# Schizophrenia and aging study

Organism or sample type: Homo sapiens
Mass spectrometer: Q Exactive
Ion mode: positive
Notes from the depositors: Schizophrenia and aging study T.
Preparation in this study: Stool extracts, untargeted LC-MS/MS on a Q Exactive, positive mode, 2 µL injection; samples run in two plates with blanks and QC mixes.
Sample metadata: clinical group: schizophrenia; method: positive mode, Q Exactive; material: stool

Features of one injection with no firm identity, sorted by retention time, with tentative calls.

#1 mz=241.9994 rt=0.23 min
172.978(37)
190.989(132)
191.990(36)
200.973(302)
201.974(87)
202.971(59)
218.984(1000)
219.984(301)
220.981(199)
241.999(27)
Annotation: Reads as inorganic or metal-containing ion. Confidence 0.80.

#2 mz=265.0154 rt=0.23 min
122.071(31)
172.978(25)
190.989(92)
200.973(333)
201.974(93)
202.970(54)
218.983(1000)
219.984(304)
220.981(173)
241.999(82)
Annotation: Reads as inorganic or metal-containing ion. Confidence 0.80.

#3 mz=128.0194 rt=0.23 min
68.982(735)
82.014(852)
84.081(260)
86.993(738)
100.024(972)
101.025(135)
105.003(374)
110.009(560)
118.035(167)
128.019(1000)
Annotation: Likely magnesium adduct ion: MgC3H6NO3+. Confidence 0.92.

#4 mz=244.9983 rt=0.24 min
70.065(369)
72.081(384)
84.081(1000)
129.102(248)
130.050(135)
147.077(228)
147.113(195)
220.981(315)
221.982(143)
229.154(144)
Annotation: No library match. Formula: undetermined.

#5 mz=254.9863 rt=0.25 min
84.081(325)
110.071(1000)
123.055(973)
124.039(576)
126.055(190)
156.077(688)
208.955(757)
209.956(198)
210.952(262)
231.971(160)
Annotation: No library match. Formula: undetermined.

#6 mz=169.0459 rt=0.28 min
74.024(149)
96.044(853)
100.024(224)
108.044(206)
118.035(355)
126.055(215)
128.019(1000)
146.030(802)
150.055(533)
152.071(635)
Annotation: Likely magnesium adduct ion: MgC5H9N2O3+. This scan alone may not settle the call. Confidence 0.91.

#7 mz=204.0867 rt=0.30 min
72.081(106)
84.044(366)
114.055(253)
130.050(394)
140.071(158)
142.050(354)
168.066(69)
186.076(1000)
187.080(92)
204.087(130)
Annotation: C8H14NO5+; most likely C8H13NO5 as [M+H]+. No structure assigned. Likely class: Carboxylic acids and derivatives. Confidence 0.85.
Peaks:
m/z 204.087 precursor
m/z 186.076 C8H12NO4+ loss of H2O
m/z 168.066 C8H10NO3+ loss of 2 H2O
m/z 142.050 C6H8NO3+ loss of C2H6O2
m/z 140.071 C7H10NO2+ loss of CH2O2 + H2O
m/z 130.050 C5H8NO3+ loss of C3H6O2
m/z 114.055 C5H8NO2+ loss of C3H6O3
m/z 84.044 C4H6NO+ loss of C4H8O4
m/z 72.081 C4H10N+ loss of C4H4O5

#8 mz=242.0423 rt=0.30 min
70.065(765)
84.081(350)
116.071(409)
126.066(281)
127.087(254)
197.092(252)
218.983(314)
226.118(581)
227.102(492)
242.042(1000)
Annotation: The ion is C8H13KNO5+. Another ion of the same compound would help confirm this.

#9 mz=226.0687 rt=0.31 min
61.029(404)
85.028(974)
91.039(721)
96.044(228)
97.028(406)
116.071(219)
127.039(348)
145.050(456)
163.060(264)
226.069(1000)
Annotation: Best ion formula, uncertain: C8H13NNaO5+. This scan alone may not settle the call. Confidence 0.65.
Peaks:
m/z 226.069 precursor
m/z 163.060 C6H11O5+ loss of C2H2NNa
m/z 145.050 C6H9O4+ loss of C2H4NNaO
m/z 127.039 C6H7O3+ loss of C2H6NNaO2
m/z 116.071 C5H10NO2+ loss of C3H3NaO3
m/z 97.028 C5H5O2+ loss of C3H8NNaO3
m/z 96.044 C5H6NO+ loss of C3H7NaO4
m/z 91.039 C3H7O3+ loss of C5H6NNaO2
m/z 85.028 C4H5O2+ loss of C4H8NNaO3
m/z 61.029 C2H5O2+ loss of C6H8NNaO3

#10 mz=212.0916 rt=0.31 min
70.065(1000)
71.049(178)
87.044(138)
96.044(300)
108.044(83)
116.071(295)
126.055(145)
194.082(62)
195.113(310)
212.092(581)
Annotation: Best ion formula, uncertain: C10H14NO4+. Confidence 0.54.
Peaks:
m/z 212.092 precursor
m/z 194.082 C10H12NO3+ loss of H2O
m/z 126.055 C6H8NO2+ loss of C4H6O2
m/z 116.071 C5H10NO2+ loss of C5H4O2
m/z 108.044 C6H6NO+ loss of C4H8O3
m/z 96.044 C5H6NO+ loss of C5H8O3
m/z 87.044 C4H7O2+ loss of C6H7NO2
m/z 71.049 C4H7O+ loss of C6H7NO3
m/z 70.065 C4H8N+ loss of C6H6O4

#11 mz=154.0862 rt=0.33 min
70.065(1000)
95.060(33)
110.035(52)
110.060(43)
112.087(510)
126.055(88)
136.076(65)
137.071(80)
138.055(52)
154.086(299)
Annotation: Best ion formula, uncertain: C8H12NO2+. Confidence 0.87.
Peaks:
m/z 154.086 precursor
m/z 138.055 C7H8NO2+ loss of CH4
m/z 136.076 C8H10NO+ loss of H2O
m/z 126.055 C6H8NO2+ loss of C2H4
m/z 110.060 C6H8NO+ loss of C2H4O
m/z 70.065 C4H8N+ loss of C4H4O2

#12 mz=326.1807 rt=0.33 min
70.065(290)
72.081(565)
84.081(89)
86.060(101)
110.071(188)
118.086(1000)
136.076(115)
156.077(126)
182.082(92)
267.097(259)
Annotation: C14H24N5O4+; most likely C14H23N5O4 as [M+H]+. No structure assigned. Likely class: Polypeptides. This scan alone may not settle the call. Confidence 0.89.
Peaks:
m/z 182.082 C9H12NO3+ loss of C5H12N4O
m/z 156.077 C6H10N3O2+ loss of C8H14N2O2
m/z 136.076 C8H10NO+ loss of C6H14N4O3
m/z 118.086 C5H12NO2+
m/z 110.071 C5H8N3+
m/z 86.060 C4H8NO+
m/z 84.081 C5H10N+
m/z 72.081 C4H10N+
m/z 70.065 C4H8N+
Chance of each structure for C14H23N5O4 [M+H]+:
CC(N)C(=O)NC(Cc1cnc[nH]1)C(=O)NC(C(=O)O)C(C)C 0.45
other 0.55

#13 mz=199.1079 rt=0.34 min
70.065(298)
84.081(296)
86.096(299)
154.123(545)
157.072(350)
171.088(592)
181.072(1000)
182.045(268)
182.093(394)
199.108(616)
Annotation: The ion is C9H15N2O3+. This scan alone may not settle the call.

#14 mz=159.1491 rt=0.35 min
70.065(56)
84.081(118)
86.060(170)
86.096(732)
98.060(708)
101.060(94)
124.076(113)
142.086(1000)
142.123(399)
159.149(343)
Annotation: C8H19N2O+; most likely C8H18N2O as [M+H]+. No structure assigned. Some main peaks are unassigned, so the spectrum may be mixed.

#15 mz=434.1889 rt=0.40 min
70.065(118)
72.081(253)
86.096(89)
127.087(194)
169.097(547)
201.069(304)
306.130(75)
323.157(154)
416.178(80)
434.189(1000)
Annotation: C17H32N5O4S2+; most likely C17H31N5O4S2 as [M+H]+. No structure assigned. Likely class: Carboxylic acids and derivatives. Confidence 0.87.
Peaks:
m/z 434.189 precursor
m/z 416.178 C17H30N5O3S2+ loss of H2O
m/z 323.157 C12H27N4O2S2+ loss of C5H5NO2
m/z 306.130 C12H24N3O2S2+ loss of C5H8N2O2
m/z 169.097 C8H13N2O2+
m/z 127.087 C6H11N2O+
m/z 86.096 C5H12N+
m/z 72.081 C4H10N+
m/z 70.065 C4H8N+

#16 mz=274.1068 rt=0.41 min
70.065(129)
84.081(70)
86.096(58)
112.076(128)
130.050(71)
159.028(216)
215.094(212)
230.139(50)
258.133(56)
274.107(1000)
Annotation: Best ion formula, uncertain: C15H16NO4+. This scan alone may not settle the call. Confidence 0.66.
Peaks:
m/z 274.107 precursor
m/z 215.094 C13H13NO2+•
m/z 130.050 C5H8NO3+ loss of C10H8O
m/z 112.076 C6H10NO+ loss of C9H6O3
m/z 84.081 C5H10N+ loss of C10H6O4
m/z 70.065 C4H8N+

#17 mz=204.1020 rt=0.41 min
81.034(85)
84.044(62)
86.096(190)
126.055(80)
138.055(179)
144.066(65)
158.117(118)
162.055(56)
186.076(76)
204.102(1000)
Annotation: Best ion formula, uncertain: C12H14NO2+. Confidence 0.77.
Peaks:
m/z 204.102 precursor
m/z 162.055 C9H8NO2+ loss of C3H6
m/z 138.055 C7H8NO2+ loss of C5H6
m/z 126.055 C6H8NO2+ loss of C6H6
m/z 84.044 C4H6NO+ loss of C8H8O
m/z 81.034 C5H5O+ loss of C7H9NO

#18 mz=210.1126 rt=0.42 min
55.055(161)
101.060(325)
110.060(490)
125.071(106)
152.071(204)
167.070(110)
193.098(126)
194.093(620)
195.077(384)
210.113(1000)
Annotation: C11H16NO3+; most likely C11H15NO3 as [M+H]+. No structure assigned. Confidence 0.84.
Peaks:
m/z 210.113 precursor
m/z 167.070 C9H11O3+ loss of C2H5N
m/z 152.071 C8H10NO2+ loss of C3H6O
m/z 110.060 C6H8NO+ loss of C5H8O2
m/z 101.060 C5H9O2+ loss of C6H7NO
m/z 55.055 C4H7+ loss of C7H9NO3
Chance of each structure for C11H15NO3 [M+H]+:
p-Lactophenetide, CCOc1ccc(NC(=O)C(C)O)cc1 0.13
other 0.87

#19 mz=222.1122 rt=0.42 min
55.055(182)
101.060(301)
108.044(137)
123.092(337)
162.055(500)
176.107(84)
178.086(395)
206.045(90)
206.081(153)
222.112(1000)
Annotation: C12H16NO3+; most likely C12H15NO3 as [M+H]+. No structure assigned. Confidence 0.80.
Peaks:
m/z 222.112 precursor
m/z 206.081 C11H12NO3+ loss of CH4
m/z 178.086 C10H12NO2+ loss of C2H4O
m/z 176.107 C11H14NO+ loss of CH2O2
m/z 162.055 C9H8NO2+ loss of C3H8O
m/z 108.044 C6H6NO+ loss of C6H10O2
m/z 101.060 C5H9O2+ loss of C7H7NO
m/z 55.055 C4H7+ loss of C8H9NO3

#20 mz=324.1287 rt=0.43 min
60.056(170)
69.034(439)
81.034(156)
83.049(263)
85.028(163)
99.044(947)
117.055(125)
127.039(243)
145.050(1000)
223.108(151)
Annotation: C12H22NO9+; most likely C12H18O9 as [M+NH4]+. No structure assigned. Confidence 0.80.
Peaks:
m/z 145.050 C6H9O4+ loss of C6H13NO5
m/z 127.039 C6H7O3+ loss of C6H15NO6
m/z 117.055 C5H9O3+
m/z 99.044 C5H7O2+
m/z 85.028 C4H5O2+
m/z 83.049 C5H7O+
m/z 81.034 C5H5O+
m/z 69.034 C4H5O+

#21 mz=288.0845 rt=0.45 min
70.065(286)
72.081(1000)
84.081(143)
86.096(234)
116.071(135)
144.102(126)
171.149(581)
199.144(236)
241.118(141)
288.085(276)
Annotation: Best ion formula, uncertain: C13H15NNaO5+. Another ion of the same compound would help confirm this. Confidence 0.70.
Peaks:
m/z 288.085 precursor
m/z 116.071 C5H10NO2+ loss of C8H5NaO3
m/z 86.096 C5H12N+
m/z 84.081 C5H10N+
m/z 72.081 C4H10N+
m/z 70.065 C4H8N+

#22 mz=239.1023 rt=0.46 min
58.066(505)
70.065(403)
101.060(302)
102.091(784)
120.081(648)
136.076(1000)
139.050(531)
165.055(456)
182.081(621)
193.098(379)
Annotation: Likely Gly-Tyr, NCC(=O)NC(Cc1ccc(O)cc1)C(=O)O or a close isomer (C11H14N2O4, [M+H]+). Likely class: Carboxylic acids and derivatives. Confidence 0.72.
Peaks:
m/z 193.098 C10H13N2O2+ loss of CH2O2
m/z 182.081 C9H12NO3+ loss of C2H3NO
m/z 165.055 C9H9O3+ loss of C2H6N2O
m/z 139.050 C6H7N2O2+ loss of C5H8O2
m/z 136.076 C8H10NO+ loss of C3H5NO3
m/z 120.081 C8H10N+ loss of C3H5NO4
m/z 102.091 C5H12NO+ loss of C6H3NO3
m/z 101.060 C5H9O2+ loss of C6H6N2O2
m/z 70.065 C4H8N+ loss of C7H7NO4
m/z 58.066 C3H8N+ loss of C8H7NO4
Chance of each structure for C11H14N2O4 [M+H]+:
Gly-Tyr, NCC(=O)NC(Cc1ccc(O)cc1)C(=O)O 0.72
other 0.28

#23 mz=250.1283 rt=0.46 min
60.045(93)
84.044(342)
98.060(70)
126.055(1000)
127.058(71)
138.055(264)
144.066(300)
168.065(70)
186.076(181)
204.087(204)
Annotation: Likely CCOC1OC(CO)C(O)C(O)C1NC(C)=O (C10H19NO6, [M+H]+). Likely class: Organooxygen compounds. Confidence 0.71.
Peaks:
m/z 204.087 C8H14NO5+ HexNAc oxonium
m/z 186.076 C8H12NO4+ loss of C2H8O2
m/z 168.065 C8H10NO3+ loss of C2H10O3
m/z 144.066 C6H10NO3+ loss of C4H10O3
m/z 138.055 C7H8NO2+ loss of C3H12O4
m/z 126.055 C6H8NO2+ loss of C4H12O4
m/z 98.060 C5H8NO+ loss of C5H12O5
m/z 84.044 C4H6NO+ loss of C6H14O5
m/z 60.045 C2H6NO+ loss of C8H14O5
Chance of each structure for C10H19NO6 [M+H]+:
CCOC1OC(CO)C(O)C(O)C1NC(C)=O 0.71
other 0.29

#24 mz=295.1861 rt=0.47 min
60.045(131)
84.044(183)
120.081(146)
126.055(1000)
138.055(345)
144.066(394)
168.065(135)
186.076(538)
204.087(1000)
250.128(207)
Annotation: C12H27N2O6+; most likely C12H23NO6 as [M+NH4]+. No structure assigned. Confidence 0.92.
Peaks:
m/z 250.128 C10H20NO6+ loss of C2H7N
m/z 144.066 C6H10NO3+ loss of C6H17NO3
m/z 138.055 C7H8NO2+ loss of C5H19NO4
m/z 126.055 C6H8NO2+ loss of C6H19NO4
m/z 120.081 C8H10N+ loss of C4H17NO6
m/z 84.044 C4H6NO+
m/z 60.045 C2H6NO+
Chance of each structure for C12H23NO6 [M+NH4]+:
CCC(C)OC1OC(CO)C(O)C(O)C1NC(C)=O 0.09
CCCCOC1OC(CO)C(O)C(O)C1NC(C)=O 0.09
tert-Butyl 2-acetamido-2-deoxy-b-glucopyranoside, CC(=O)NC1C(OC(C)(C)C)OC(CO)C(O)C1O 0.09
other 0.73

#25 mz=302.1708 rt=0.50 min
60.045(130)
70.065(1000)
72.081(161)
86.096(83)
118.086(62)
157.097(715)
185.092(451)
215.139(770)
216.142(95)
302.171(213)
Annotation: Likely Ser-Pro-Val, CC(C)C(NC(=O)C1CCCN1C(=O)C(N)CO)C(=O)O or a close isomer (C13H23N3O5, [M+H]+). Likely class: Carboxylic acids and derivatives. Confidence 0.72.
Peaks:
m/z 302.171 precursor
m/z 215.139 C10H19N2O3+ loss of C3H5NO2
m/z 185.092 C8H13N2O3+ loss of C5H11NO2
m/z 157.097 C7H13N2O2+ loss of C6H11NO3
m/z 118.086 C5H12NO2+ loss of C8H12N2O3
m/z 86.096 C5H12N+
m/z 72.081 C4H10N+
m/z 70.065 C4H8N+
m/z 60.045 C2H6NO+
Chance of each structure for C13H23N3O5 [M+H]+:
Ser-Pro-Val, CC(C)C(NC(=O)C1CCCN1C(=O)C(N)CO)C(=O)O 0.72
other 0.28

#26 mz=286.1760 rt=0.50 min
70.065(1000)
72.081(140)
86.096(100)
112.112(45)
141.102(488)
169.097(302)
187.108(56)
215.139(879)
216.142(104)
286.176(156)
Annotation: [M+H]+ of C13H23N3O4; a weak lead is Ala-Pro-Val, CC(N)C(=O)N1CCCC1C(=O)NC(C(=O)O)C(C)C or something close to it. Confidence 0.63.
Peaks:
m/z 286.176 precursor
m/z 215.139 C10H19N2O3+ loss of C3H5NO
m/z 187.108 C8H15N2O3+ loss of C5H9NO
m/z 169.097 C8H13N2O2+ loss of C5H11NO2
m/z 141.102 C7H13N2O+ loss of C6H11NO3
m/z 112.112 C7H14N+ loss of C6H10N2O4
m/z 86.096 C5H12N+
m/z 72.081 C4H10N+
m/z 70.065 C4H8N+
Chance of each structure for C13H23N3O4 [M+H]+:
Ala-Pro-Val, CC(N)C(=O)N1CCCC1C(=O)NC(C(=O)O)C(C)C 0.63
other 0.37

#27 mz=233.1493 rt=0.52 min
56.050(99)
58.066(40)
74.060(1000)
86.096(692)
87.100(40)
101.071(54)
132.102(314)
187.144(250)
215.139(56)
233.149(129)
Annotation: C10H21N2O4+; most likely C10H20N2O4 as [M+H]+. No structure assigned. Likely class: Carboxylic acids and derivatives. Confidence 0.97.
Peaks:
m/z 233.149 precursor
m/z 215.139 C10H19N2O3+ loss of H2O
m/z 187.144 C9H19N2O2+ loss of CH2O2
m/z 132.102 C6H14NO2+ loss of C4H7NO2
m/z 101.071 C4H9N2O+ loss of C6H12O3
m/z 86.096 C5H12N+ loss of C5H9NO4
m/z 74.060 C3H8NO+ loss of C7H13NO3
m/z 56.050 C3H6N+ loss of C7H15NO4
Chance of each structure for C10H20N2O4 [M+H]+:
Threonylleucine, CC(C)CC(NC(=O)C(N)C(C)O)C(=O)O 0.30
Thr-Ile, CCC(C)C(NC(=O)C(N)C(C)O)C(=O)O 0.10
other 0.60

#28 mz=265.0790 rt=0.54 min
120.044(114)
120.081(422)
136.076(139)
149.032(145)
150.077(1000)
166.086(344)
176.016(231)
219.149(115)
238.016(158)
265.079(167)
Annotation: [M+Na]+ of C10H14N2O5; best candidate, uncertain: Thymidine, Cc1cn(C2CC(O)C(CO)O2)c(=O)[nH]c1=O. Confidence 0.58.
Peaks:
m/z 265.079 precursor
m/z 166.086 C9H12NO2+ loss of CH2NNaO3
m/z 149.032 C5H6N2NaO2+ loss of C5H8O3
m/z 136.076 C8H10NO+ loss of C2H4NNaO4
m/z 120.081 C8H10N+ loss of C2H4NNaO5
m/z 120.044 C7H6NO+ loss of C3H8NNaO4
Chance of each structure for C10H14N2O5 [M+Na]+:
Thymidine, Cc1cn(C2CC(O)C(CO)O2)c(=O)[nH]c1=O 0.58
other 0.42

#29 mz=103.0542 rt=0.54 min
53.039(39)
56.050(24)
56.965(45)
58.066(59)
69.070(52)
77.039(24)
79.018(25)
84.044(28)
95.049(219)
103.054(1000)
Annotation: The ion is C8H7+. Another ion of the same compound would help confirm this.

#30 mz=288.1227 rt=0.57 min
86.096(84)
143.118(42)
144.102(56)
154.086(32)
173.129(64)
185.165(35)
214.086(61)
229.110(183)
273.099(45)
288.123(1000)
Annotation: Best ion formula, uncertain: C16H18NO4+. Confidence 0.57.
Peaks:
m/z 288.123 precursor
m/z 273.099 C15H15NO4+•
m/z 229.110 C14H15NO2+•
m/z 214.086 C13H12NO2+ loss of C3H6O2
m/z 154.086 C8H12NO2+ loss of C8H6O2
m/z 86.096 C5H12N+

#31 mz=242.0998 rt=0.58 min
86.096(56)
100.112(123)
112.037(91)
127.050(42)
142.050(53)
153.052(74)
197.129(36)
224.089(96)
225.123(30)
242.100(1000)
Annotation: [M+Na]+ of C9H17NO5; best candidate, uncertain: pantothenic acid, CC(C)(CO)C(O)C(=O)NCCC(=O)O. Confidence 0.63.
Peaks:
m/z 242.100 precursor
m/z 224.089 C9H15NNaO4+ loss of H2O
m/z 153.052 C6H10NaO3+ loss of C3H7NO2
m/z 142.050 C6H8NO3+ loss of C3H9NaO2
m/z 112.037 C3H7NNaO2+ loss of C6H10O3
m/z 100.112 C6H14N+ loss of C3H3NaO5
m/z 86.096 C5H12N+ loss of C4H5NaO5
Chance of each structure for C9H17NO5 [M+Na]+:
pantothenic acid, CC(C)(CO)C(O)C(=O)NCCC(=O)O 0.63
other 0.37

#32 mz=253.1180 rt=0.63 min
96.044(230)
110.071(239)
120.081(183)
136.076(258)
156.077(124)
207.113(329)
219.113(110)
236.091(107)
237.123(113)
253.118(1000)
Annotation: C12H17N2O4+; most likely C12H16N2O4 as [M+H]+. No structure assigned. Confidence 0.70.
Peaks:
m/z 253.118 precursor
m/z 236.091 C12H14NO4+ loss of NH3
m/z 207.113 C11H15N2O2+ loss of CH2O2
m/z 136.076 C8H10NO+ loss of C4H7NO3
m/z 120.081 C8H10N+ loss of C4H7NO4
m/z 96.044 C5H6NO+ loss of C7H11NO3

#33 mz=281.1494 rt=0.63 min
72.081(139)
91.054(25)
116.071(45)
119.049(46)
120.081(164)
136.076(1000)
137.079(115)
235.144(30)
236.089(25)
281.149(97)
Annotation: [M+H]+ of C14H20N2O4; a weak lead is Val-Tyr, CC(C)C(N)C(=O)NC(Cc1ccc(O)cc1)C(=O)O or something close to it. Likely class: Carboxylic acids and derivatives. Confidence 0.68.
Peaks:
m/z 281.149 precursor
m/z 136.076 C8H10NO+ loss of C6H11NO3
m/z 120.081 C8H10N+ loss of C6H11NO4
m/z 119.049 C8H7O+ loss of C6H14N2O3
m/z 116.071 C5H10NO2+ loss of C9H11NO2
m/z 72.081 C4H10N+
Chance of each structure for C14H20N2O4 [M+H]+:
Val-Tyr, CC(C)C(N)C(=O)NC(Cc1ccc(O)cc1)C(=O)O 0.22
Tyrosyl-Valine, CC(C)C(NC(=O)C(N)Cc1ccc(O)cc1)C(=O)O 0.05
other 0.73

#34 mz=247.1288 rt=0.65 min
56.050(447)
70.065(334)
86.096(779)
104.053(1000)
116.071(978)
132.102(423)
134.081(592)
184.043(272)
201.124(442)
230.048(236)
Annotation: The ion is C10H19N2O5+. Likely class: Carboxylic acids and derivatives. Confidence 1.00.
Peaks:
m/z 201.124 C9H17N2O3+ loss of CH2O2
m/z 134.081 C5H12NO3+ loss of C5H7NO2
m/z 132.102 C6H14NO2+ loss of C4H5NO3
m/z 116.071 C5H10NO2+ loss of C5H9NO3
m/z 86.096 C5H12N+ loss of C5H7NO5
m/z 70.065 C4H8N+ loss of C6H11NO5
m/z 56.050 C3H6N+ loss of C7H13NO5
